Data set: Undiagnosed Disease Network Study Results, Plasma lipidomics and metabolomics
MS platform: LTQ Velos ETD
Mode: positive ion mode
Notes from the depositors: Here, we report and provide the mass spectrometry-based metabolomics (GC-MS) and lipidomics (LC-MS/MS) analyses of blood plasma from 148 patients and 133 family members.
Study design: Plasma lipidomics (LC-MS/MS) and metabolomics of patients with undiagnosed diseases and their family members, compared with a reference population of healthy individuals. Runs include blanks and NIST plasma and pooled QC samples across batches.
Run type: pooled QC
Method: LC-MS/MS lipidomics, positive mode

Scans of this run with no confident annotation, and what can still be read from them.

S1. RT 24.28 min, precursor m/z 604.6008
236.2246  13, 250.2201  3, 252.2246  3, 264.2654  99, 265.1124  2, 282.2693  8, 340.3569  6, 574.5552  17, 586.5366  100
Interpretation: Best ion formula, uncertain: C40H78NO2+. Some main peaks are unassigned, so the spectrum may be mixed.

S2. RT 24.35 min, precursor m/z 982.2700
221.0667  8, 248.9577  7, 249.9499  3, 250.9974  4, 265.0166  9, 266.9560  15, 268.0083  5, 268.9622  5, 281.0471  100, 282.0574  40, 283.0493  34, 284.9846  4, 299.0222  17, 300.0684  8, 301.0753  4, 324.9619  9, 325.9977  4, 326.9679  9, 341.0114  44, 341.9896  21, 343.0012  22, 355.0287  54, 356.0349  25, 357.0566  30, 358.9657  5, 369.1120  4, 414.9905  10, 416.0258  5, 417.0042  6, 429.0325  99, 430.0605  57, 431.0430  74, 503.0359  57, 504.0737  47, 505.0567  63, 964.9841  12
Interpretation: Likely siloxane background ion. This scan alone may not settle the call.

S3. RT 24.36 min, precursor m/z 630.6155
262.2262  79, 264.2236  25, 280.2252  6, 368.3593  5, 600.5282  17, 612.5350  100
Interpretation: Likely inorganic or metal-containing ion.

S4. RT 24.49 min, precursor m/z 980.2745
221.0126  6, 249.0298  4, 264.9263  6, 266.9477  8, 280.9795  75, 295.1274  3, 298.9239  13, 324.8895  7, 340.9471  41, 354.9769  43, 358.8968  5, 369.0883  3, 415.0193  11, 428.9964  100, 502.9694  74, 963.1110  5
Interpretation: Likely siloxane background ion. This scan alone may not settle the call.

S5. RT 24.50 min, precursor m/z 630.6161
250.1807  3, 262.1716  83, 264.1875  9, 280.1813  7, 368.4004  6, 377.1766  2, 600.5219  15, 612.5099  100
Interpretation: Composition C42H80NO2+; not identified further. This scan alone may not settle the call. Some main peaks are unassigned, so the spectrum may be mixed.

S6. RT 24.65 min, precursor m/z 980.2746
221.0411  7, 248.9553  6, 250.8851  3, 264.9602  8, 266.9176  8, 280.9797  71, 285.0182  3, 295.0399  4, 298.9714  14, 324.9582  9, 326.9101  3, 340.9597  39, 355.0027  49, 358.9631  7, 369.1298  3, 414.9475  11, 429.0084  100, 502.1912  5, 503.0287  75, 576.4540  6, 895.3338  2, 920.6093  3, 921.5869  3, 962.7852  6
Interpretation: Likely siloxane background ion. This scan alone may not settle the call.

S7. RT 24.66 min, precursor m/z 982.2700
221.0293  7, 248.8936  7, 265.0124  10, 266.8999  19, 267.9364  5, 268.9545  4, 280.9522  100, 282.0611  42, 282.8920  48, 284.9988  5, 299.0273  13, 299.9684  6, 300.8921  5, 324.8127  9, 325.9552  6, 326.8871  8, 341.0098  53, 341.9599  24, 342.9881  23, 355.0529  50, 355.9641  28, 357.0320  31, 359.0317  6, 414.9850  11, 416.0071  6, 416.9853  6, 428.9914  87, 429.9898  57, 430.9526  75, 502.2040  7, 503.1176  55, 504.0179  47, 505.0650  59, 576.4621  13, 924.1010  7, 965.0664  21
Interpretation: Likely siloxane background ion. This scan alone may not settle the call.

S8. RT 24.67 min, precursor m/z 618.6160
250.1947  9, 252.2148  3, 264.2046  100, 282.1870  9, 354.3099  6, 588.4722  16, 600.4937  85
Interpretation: Composition C41H80NO2+; not identified further. This scan alone may not settle the call. Some main peaks are unassigned, so the spectrum may be mixed.

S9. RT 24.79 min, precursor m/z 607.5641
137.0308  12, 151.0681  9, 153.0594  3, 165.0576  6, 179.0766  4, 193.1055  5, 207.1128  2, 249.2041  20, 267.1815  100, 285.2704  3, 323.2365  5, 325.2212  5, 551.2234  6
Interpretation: Composition C39H75O4+; not identified further. This scan alone may not settle the call.

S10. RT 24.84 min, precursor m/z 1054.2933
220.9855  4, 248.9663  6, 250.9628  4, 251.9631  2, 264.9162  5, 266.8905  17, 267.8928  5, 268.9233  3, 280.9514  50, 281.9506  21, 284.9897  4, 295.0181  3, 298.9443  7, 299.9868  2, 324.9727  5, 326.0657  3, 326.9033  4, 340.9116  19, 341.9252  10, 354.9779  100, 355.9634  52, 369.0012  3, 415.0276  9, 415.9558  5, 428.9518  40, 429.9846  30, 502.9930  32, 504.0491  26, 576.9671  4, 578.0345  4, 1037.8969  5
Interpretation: Likely siloxane background ion. This scan alone may not settle the call.

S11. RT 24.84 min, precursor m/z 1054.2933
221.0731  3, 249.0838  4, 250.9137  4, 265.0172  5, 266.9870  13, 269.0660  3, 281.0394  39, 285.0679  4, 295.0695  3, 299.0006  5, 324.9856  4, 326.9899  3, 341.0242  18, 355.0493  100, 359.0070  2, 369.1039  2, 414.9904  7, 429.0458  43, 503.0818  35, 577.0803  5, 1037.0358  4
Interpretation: Likely siloxane background ion. This scan alone may not settle the call.

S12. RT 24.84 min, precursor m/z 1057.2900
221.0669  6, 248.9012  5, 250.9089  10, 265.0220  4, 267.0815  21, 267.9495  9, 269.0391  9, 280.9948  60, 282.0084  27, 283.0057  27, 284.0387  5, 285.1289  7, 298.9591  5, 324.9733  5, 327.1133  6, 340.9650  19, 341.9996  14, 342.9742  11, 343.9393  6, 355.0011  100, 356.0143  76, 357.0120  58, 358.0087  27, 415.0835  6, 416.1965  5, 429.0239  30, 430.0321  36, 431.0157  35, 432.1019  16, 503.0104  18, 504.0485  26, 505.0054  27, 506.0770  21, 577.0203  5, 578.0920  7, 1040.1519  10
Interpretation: Likely siloxane background ion. This scan alone may not settle the call.

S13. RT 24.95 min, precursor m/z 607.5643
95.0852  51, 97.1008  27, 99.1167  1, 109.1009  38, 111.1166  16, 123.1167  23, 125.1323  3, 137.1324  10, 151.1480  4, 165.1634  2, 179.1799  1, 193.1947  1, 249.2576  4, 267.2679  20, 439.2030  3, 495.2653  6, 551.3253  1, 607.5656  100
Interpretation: Composition C39H75O4+; not identified further. Class: Glycerolipids.
Peak assignments: 95.0852 C7H11+; 97.1008 C7H13+; 109.1009 C8H13+; 111.1166 C8H15+; 123.1167 C9H15+; 125.1323 C9H17+; 137.1324 C10H17+; 151.1480 C11H19+; 165.1634 C12H21+; 249.2576 C18H33+; 267.2679 C18H35O+; 607.5656 C39H75O4+ (precursor)

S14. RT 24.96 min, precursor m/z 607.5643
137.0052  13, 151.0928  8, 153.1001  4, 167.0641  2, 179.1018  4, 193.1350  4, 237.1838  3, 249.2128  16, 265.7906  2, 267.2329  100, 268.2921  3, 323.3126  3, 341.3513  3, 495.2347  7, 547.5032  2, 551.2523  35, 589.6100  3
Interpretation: Composition C39H75O4+; not identified further. This scan alone may not settle the call.
Peak assignments: 267.2329 C17H31O2+

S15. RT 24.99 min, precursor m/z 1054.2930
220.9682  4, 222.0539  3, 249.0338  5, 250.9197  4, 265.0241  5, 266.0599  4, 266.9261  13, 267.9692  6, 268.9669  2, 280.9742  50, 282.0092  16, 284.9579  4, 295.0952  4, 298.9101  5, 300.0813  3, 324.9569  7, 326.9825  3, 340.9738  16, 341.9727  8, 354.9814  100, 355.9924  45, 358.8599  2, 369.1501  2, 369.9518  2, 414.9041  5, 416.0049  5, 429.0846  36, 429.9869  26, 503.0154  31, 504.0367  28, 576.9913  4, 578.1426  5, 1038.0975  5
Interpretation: Likely siloxane background ion. This scan alone may not settle the call.

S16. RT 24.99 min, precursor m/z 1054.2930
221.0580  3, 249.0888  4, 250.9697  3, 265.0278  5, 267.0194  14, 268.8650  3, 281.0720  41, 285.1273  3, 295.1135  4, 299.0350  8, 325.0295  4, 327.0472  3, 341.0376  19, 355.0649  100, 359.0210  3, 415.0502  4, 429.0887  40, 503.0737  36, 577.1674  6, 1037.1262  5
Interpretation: Likely siloxane background ion. This scan alone may not settle the call.
